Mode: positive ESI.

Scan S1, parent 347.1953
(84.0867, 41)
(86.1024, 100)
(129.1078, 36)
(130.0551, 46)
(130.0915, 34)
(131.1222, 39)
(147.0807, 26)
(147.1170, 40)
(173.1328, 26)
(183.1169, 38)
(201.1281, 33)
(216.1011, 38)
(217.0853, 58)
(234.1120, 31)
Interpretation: C14H27N4O6+; most likely C14H26N4O6 as [M+H]+. No structure assigned. Much of the strong signal is not assigned to this ion. It comes off at 0.6 min.

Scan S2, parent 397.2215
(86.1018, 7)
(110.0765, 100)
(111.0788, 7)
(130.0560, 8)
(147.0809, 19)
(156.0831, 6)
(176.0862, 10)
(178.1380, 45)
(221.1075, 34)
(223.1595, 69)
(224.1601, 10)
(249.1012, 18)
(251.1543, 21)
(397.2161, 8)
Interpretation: Tentative composition C17H29N6O5+. Much of the strong signal is not assigned to this ion. It comes off at 0.6 min.

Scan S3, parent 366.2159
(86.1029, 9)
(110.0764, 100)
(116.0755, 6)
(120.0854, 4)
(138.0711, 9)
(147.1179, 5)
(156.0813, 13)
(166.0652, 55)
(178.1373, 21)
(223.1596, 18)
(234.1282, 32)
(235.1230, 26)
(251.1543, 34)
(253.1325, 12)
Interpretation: C17H28N5O4+; most likely C17H27N5O4 as [M+H]+. No structure assigned. This scan alone may not settle the call. It comes off at 0.6 min.
Candidates for C17H27N5O4 [M+H]+, with the chance of each: CC(C)CC(N)C(=O)NC(Cc1cnc[nH]1)C(=O)N1CCCC1C(=O)O, p=0.38; CCC(C)C(N)C(=O)NC(Cc1cnc[nH]1)C(=O)N1CCCC1C(=O)O, p=0.09; not listed, p=0.53
Peaks: 235.1230 = C16H15N2+ (loss of CH13N3O4); 166.0652 = C12H8N+; 156.0813 = C11H10N+; 147.1179 = C11H15+

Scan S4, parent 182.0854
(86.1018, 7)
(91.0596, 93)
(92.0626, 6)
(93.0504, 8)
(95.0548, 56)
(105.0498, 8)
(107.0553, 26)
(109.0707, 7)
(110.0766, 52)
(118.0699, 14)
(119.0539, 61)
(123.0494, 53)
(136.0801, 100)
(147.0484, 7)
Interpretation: Losses from the precursor: CH2O2 to 136.0801, CH2O2 + H2O to 118.0699. It comes off at 0.7 min.

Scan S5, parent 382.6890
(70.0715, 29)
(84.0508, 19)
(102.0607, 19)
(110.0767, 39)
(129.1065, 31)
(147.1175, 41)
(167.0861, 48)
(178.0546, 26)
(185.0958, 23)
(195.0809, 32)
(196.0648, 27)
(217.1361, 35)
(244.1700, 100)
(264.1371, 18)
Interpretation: Unassigned. It comes off at 0.6 min.

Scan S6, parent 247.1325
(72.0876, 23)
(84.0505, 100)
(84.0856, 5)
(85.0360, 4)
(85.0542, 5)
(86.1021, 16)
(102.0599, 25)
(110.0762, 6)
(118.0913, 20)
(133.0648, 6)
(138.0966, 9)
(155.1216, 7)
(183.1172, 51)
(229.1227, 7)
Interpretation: Tentative composition C15H19O3+. This spectrum alone may not be enough to confirm it. Much of the strong signal is not assigned to this ion. It comes off at 0.7 min.

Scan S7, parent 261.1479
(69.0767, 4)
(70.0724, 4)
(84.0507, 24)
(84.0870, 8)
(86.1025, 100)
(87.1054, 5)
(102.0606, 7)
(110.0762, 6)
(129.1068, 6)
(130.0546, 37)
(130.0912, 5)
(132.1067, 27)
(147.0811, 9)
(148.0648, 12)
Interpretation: Tentative composition C11H21N2O5+. This spectrum alone may not be enough to confirm it. Much of the strong signal is not assigned to this ion. It comes off at 0.7 min.

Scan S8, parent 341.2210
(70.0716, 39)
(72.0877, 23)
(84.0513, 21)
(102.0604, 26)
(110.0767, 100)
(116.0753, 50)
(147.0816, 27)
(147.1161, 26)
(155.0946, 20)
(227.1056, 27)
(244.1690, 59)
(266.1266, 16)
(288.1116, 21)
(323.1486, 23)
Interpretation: Likely calcium adduct ion: CaC15H36NO3Na+. It comes off at 0.6 min.

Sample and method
Organism: Staphylococcus aureus
Acquired on: maXis
Preparation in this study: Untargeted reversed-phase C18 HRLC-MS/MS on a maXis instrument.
Sample: method: RP-C18 untargeted LC-MS/MS, maXis; medium: RPMI
Data set: UCSD U01 iARM Set01 COM01 RPMI Metabolomics Untargeted RP-C18
